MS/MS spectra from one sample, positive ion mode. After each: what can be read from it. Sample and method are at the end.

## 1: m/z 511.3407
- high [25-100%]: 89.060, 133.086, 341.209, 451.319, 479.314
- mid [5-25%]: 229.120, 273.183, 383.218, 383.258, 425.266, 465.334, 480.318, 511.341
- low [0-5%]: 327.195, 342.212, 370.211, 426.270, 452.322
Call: By mass alone: 89.060 C4H9O2+. Possible markers: 89.060 (polyethylene glycol unit). No formula scored well. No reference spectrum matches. Observed at 6.6 min.

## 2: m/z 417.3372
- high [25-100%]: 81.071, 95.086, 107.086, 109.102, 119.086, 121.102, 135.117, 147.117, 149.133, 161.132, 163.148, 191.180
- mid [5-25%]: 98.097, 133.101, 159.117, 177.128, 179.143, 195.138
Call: By mass alone: 163.148 C12H19+, 161.132 C12H17+, 159.117 C12H15+, 149.133 C11H17+, 147.117 C11H15+, 119.086 C9H11+, 109.102 C8H13+, 107.086 C8H11+, 98.097 C6H12N+, 95.086 C7H11+, 81.071 C6H9+. No formula scored well. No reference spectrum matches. Observed at 6.6 min.

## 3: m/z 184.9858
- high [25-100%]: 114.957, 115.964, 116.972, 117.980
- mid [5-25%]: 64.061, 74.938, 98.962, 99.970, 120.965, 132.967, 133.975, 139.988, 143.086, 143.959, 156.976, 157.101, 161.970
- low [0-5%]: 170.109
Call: Likely inorganic or metal-containing ion. Observed at 6.6 min.

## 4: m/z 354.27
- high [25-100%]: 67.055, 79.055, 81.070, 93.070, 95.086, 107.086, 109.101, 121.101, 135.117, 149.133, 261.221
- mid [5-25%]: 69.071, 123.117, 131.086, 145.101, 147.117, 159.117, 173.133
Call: By mass alone: 149.133 C11H17+, 147.117 C11H15+, 145.101 C11H13+, 131.086 C10H11+, 123.117 C9H15+, 109.101 C8H13+, 107.086 C8H11+, 95.086 C7H11+, 93.070 C7H9+, 81.070 C6H9+, 79.055 C6H7+, 69.071 C5H9+, 67.055 C5H7+. No formula scored well. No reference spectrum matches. Observed at 6.5 min.

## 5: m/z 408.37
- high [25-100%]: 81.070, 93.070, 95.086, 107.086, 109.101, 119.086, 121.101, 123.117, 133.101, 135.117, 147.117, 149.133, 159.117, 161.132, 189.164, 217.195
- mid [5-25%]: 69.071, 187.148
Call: Best ion formula, uncertain: C30H47+. What was isolated is the M+1 isotope of that ion. Observed at 6.7 min.

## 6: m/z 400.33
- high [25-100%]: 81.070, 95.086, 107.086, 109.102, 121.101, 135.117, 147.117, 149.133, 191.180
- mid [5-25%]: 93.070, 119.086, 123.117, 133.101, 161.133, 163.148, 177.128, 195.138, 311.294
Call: Best ion formula, uncertain: C27H43O2+. What was isolated is the M+1 isotope of that ion. Observed at 6.6 min.

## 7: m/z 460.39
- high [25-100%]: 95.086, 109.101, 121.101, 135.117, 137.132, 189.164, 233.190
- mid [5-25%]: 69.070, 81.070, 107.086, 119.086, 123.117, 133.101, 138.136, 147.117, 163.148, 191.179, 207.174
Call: By mass alone: 163.148 C12H19+, 147.117 C11H15+, 137.132 C10H17+, 123.117 C9H15+, 119.086 C9H11+, 109.101 C8H13+, 107.086 C8H11+, 95.086 C7H11+, 81.070 C6H9+, 69.070 C5H9+. No formula scored well. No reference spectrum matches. Observed at 6.6 min.

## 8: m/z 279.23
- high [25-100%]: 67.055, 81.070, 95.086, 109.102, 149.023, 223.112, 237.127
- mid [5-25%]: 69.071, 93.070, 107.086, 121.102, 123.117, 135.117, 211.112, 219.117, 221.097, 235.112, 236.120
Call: By mass alone: 69.071 C5H9+, 67.055 C5H7+. No formula scored well. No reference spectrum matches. Observed at 6.6 min.

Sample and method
Organism or sample type: Euphorbiaceae
Acquired on: Q-Exactive Plus
Preparation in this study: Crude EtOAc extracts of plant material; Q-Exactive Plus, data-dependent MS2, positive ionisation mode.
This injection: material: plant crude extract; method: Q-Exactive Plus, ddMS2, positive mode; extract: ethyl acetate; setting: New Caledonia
Data set: New Caledonian Euphorbiaceae part1
